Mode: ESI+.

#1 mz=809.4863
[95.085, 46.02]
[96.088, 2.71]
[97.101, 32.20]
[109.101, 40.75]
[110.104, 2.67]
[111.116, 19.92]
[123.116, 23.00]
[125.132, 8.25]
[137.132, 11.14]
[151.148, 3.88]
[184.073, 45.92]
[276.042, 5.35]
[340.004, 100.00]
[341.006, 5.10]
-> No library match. No formula scored well. Fragments with one fitting formula: 137.132 C10H17+, 125.132 C9H17+, 123.116 C9H15+, 111.116 C8H15+, 109.101 C8H13+, 97.101 C7H13+, 95.085 C7H11+. RT 68.1 min.

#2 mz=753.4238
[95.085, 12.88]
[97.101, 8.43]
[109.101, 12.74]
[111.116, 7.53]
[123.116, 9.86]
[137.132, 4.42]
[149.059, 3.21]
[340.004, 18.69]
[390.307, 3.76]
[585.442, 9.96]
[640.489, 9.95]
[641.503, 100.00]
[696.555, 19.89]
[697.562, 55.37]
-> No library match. No formula scored well. Fragments with one fitting formula: 123.116 C9H15+, 111.116 C8H15+, 109.101 C8H13+, 97.101 C7H13+, 95.085 C7H11+. RT 68.0 min.

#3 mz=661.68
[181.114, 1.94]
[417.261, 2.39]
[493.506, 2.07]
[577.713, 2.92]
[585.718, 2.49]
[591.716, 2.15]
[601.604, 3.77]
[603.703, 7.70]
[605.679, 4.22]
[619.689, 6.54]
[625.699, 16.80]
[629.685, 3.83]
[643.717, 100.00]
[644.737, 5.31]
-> Reads as inorganic or metal-containing ion. RT 69.3 min.

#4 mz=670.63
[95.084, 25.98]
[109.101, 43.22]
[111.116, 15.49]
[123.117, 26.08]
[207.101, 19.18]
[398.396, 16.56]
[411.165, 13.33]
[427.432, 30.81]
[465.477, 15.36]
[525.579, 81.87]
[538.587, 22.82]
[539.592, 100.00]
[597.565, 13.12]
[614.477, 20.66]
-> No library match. No formula scored well. Fragments with one fitting formula: 123.117 C9H15+, 111.116 C8H15+, 109.101 C8H13+, 95.084 C7H11+. RT 67.8 min.

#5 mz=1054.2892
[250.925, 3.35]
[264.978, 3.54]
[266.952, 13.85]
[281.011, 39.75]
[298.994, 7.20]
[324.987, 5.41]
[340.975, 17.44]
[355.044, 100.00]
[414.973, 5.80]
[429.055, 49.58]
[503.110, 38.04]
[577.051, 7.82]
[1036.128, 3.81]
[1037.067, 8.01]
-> Reads as siloxane background ion. This scan alone may not settle the call. RT 69.2 min.

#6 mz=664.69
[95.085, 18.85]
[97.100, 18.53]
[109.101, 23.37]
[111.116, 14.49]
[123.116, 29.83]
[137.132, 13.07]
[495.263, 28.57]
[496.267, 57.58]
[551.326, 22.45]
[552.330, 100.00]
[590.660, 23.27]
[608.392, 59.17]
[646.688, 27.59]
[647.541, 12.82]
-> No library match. No formula scored well. Fragments with one fitting formula: 137.132 C10H17+, 123.116 C9H15+, 111.116 C8H15+, 109.101 C8H13+, 97.100 C7H13+, 95.085 C7H11+. RT 68.8 min.

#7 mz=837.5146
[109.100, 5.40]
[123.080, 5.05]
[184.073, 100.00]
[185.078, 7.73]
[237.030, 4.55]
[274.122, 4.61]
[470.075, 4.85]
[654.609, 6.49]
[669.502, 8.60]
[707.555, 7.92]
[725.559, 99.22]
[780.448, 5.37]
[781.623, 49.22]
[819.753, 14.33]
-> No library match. No formula scored well. Fragments with one fitting formula: 123.080 C8H11O+, 109.100 C8H13+. RT 68.3 min.

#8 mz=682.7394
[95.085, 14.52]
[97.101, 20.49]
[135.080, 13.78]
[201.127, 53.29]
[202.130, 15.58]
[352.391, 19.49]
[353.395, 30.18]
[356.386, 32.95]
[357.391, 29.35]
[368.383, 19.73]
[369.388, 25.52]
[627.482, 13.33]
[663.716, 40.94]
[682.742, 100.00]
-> Reads as inorganic or metal-containing ion. This scan alone may not settle the call. RT 69.4 min.

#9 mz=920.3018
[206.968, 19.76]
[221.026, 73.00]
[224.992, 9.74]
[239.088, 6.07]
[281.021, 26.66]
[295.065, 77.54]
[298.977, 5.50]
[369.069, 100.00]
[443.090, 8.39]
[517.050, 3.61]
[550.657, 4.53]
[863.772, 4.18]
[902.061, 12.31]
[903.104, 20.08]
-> Reads as siloxane background ion. This scan alone may not settle the call. RT 68.4 min.

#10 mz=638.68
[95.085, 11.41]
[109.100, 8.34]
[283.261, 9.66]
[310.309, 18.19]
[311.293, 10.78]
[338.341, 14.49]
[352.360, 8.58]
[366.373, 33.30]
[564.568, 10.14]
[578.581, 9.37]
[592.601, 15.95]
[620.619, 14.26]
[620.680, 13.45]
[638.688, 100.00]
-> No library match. No formula scored well. Fragments with one fitting formula: 109.100 C8H13+, 95.085 C7H11+. RT 67.7 min.

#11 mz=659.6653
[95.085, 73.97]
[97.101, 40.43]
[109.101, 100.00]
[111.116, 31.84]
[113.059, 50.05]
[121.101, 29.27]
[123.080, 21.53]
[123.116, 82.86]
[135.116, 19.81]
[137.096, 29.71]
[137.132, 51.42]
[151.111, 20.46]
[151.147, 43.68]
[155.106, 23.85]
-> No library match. No formula scored well. Fragments with one fitting formula: 155.106 C9H15O2+, 151.147 C11H19+, 151.111 C10H15O+, 137.132 C10H17+, 137.096 C9H13O+, 135.116 C10H15+, 123.116 C9H15+, 123.080 C8H11O+, 121.101 C9H13+, 113.059 C6H9O2+, 111.116 C8H15+, 109.101 C8H13+, 97.101 C7H13+, 95.085 C7H11+. RT 68.5 min.

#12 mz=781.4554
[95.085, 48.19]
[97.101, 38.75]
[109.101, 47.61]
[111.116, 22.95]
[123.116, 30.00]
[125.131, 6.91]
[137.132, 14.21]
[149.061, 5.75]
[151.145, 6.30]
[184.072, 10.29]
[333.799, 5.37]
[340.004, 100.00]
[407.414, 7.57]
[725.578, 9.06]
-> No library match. No formula scored well. Fragments with one fitting formula: 137.132 C10H17+, 123.116 C9H15+, 111.116 C8H15+, 109.101 C8H13+, 97.101 C7H13+, 95.085 C7H11+. RT 67.7 min.

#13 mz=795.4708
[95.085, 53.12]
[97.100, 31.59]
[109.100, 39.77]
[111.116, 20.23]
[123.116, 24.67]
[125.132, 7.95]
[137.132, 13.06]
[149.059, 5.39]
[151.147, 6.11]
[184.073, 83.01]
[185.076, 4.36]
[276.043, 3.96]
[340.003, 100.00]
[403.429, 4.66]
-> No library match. No formula scored well. Fragments with one fitting formula: 151.147 C11H19+, 137.132 C10H17+, 125.132 C9H17+, 123.116 C9H15+, 111.116 C8H15+, 109.100 C8H13+, 97.100 C7H13+, 95.085 C7H11+. RT 67.6 min.

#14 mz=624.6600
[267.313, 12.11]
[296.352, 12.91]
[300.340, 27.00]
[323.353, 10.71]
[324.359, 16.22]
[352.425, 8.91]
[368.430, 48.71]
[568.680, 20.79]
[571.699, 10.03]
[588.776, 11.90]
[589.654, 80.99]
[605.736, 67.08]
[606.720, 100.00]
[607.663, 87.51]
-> Reads as inorganic or metal-containing ion. RT 67.7 min.

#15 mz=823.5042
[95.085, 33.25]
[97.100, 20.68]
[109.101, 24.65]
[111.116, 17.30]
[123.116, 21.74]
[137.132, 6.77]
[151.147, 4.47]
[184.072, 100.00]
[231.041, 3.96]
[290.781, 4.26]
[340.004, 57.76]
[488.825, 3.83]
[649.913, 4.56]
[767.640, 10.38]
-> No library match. No formula scored well. Fragments with one fitting formula: 137.132 C10H17+, 123.116 C9H15+, 111.116 C8H15+, 109.101 C8H13+, 97.100 C7H13+, 95.085 C7H11+. RT 68.9 min.

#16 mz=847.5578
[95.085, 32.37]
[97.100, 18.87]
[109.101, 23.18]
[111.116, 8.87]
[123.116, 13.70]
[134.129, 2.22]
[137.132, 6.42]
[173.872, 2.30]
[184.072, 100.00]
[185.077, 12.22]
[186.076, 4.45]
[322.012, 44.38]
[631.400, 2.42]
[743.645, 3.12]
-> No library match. No formula scored well. Fragments with one fitting formula: 137.132 C10H17+, 123.116 C9H15+, 111.116 C8H15+, 109.101 C8H13+, 97.100 C7H13+, 95.085 C7H11+. RT 68.9 min.

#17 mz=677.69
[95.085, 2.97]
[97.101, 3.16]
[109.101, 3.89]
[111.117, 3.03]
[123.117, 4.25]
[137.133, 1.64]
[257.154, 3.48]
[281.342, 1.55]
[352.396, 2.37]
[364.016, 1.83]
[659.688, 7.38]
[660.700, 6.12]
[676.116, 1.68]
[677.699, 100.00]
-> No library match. No formula scored well. Fragments with one fitting formula: 137.133 C10H17+, 123.117 C9H15+, 111.117 C8H15+, 109.101 C8H13+, 97.101 C7H13+, 95.085 C7H11+. RT 67.8 min.

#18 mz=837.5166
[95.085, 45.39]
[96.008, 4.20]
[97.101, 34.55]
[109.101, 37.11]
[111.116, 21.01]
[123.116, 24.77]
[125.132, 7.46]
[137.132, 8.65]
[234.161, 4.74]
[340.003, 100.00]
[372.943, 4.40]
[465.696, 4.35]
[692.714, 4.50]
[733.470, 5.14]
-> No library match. No formula scored well. Fragments with one fitting formula: 137.132 C10H17+, 125.132 C9H17+, 123.116 C9H15+, 111.116 C8H15+, 109.101 C8H13+, 97.101 C7H13+, 95.085 C7H11+. RT 69.4 min.

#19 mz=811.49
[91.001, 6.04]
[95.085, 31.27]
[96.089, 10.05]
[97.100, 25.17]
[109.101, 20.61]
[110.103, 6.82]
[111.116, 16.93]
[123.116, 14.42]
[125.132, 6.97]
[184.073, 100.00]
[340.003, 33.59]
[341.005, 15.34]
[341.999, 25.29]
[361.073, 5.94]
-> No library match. No formula scored well. Fragments with one fitting formula: 125.132 C9H17+, 123.116 C9H15+, 111.116 C8H15+, 109.101 C8H13+, 97.100 C7H13+, 95.085 C7H11+. RT 68.2 min.

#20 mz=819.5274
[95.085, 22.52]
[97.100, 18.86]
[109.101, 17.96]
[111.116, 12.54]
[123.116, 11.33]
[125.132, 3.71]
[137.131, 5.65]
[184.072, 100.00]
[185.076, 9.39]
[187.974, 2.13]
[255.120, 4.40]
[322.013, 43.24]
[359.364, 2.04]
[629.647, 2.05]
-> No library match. No formula scored well. Fragments with one fitting formula: 137.131 C10H17+, 123.116 C9H15+, 111.116 C8H15+, 109.101 C8H13+, 97.100 C7H13+, 95.085 C7H11+. RT 67.5 min.

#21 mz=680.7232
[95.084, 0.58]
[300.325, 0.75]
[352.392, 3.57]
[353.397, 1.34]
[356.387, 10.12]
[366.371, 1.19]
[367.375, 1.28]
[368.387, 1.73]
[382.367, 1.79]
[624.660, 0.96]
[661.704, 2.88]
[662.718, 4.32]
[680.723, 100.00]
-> Reads as inorganic or metal-containing ion. This scan alone may not settle the call. RT 69.2 min.

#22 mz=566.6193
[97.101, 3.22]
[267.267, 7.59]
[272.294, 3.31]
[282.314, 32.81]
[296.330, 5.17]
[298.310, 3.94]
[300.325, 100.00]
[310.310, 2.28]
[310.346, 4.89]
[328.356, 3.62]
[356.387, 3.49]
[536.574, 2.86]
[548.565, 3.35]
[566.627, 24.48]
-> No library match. No formula scored well. RT 68.2 min.

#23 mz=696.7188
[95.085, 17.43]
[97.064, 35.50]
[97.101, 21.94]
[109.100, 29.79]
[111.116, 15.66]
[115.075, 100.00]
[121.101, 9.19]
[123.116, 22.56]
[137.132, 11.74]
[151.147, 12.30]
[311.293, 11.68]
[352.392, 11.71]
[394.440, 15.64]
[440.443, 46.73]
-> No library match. No formula scored well. Fragments with one fitting formula: 151.147 C11H19+, 137.132 C10H17+, 123.116 C9H15+, 121.101 C9H13+, 115.075 C6H11O2+, 111.116 C8H15+, 109.100 C8H13+, 97.101 C7H13+, 95.085 C7H11+. RT 68.8 min.

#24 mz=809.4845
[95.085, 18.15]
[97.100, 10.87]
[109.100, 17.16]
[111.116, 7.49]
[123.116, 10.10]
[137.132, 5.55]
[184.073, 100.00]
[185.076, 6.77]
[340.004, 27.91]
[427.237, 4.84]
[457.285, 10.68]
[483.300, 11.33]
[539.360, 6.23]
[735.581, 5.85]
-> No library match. No formula scored well. Fragments with one fitting formula: 137.132 C10H17+, 123.116 C9H15+, 111.116 C8H15+, 109.100 C8H13+, 97.100 C7H13+, 95.085 C7H11+. RT 69.2 min.

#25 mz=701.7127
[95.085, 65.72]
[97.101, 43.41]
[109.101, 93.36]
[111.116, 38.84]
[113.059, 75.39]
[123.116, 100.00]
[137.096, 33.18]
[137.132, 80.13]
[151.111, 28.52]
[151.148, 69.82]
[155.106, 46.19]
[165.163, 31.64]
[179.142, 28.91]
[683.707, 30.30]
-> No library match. No formula scored well. Fragments with one fitting formula: 165.163 C12H21+, 155.106 C9H15O2+, 151.148 C11H19+, 151.111 C10H15O+, 137.132 C10H17+, 137.096 C9H13O+, 123.116 C9H15+, 113.059 C6H9O2+, 111.116 C8H15+, 109.101 C8H13+, 97.101 C7H13+, 95.085 C7H11+. RT 70.0 min.

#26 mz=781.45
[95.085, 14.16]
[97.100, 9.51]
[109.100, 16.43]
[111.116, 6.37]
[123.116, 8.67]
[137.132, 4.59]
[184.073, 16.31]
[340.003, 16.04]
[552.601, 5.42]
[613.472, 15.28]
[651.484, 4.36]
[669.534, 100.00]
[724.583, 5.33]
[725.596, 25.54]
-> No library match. No formula scored well. Fragments with one fitting formula: 123.116 C9H15+, 111.116 C8H15+, 109.100 C8H13+, 97.100 C7H13+, 95.085 C7H11+. RT 69.1 min.

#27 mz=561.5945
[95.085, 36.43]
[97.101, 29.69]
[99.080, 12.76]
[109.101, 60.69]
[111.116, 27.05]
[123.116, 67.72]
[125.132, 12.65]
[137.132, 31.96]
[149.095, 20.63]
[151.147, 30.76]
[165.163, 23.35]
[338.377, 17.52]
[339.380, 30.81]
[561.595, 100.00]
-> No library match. No formula scored well. Fragments with one fitting formula: 165.163 C12H21+, 151.147 C11H19+, 149.095 C10H13O+, 137.132 C10H17+, 125.132 C9H17+, 123.116 C9H15+, 111.116 C8H15+, 109.101 C8H13+, 97.101 C7H13+, 95.085 C7H11+. RT 68.8 min.

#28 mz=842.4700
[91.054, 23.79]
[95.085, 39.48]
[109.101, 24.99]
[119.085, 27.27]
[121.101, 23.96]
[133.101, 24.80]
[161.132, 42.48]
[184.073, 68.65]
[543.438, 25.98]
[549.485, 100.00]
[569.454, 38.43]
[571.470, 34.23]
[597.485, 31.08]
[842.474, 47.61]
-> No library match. No formula scored well. Fragments with one fitting formula: 161.132 C12H17+, 133.101 C10H13+, 121.101 C9H13+, 119.085 C9H11+, 109.101 C8H13+, 95.085 C7H11+, 91.054 C7H7+. Commonly read as 91.054 (benzyl or tropylium), though other structures fit. RT 69.5 min.

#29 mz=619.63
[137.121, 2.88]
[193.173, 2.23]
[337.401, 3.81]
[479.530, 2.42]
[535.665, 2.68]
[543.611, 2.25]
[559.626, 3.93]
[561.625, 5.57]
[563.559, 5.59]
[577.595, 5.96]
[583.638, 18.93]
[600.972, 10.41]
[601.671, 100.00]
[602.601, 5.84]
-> Reads as inorganic or metal-containing ion. RT 67.5 min.

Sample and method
Species: Homo sapiens
Instrument: LTQ Orbitrap Velos
Run details: time: 12 h; extract: MPLEx chloroform phase (lipids); material: primary human microvascular endothelial cells; treatment: icMERS-CoV infection; method: lipidomics, positive mode, HSS T3 column, LTQ Orbitrap Velos
Study: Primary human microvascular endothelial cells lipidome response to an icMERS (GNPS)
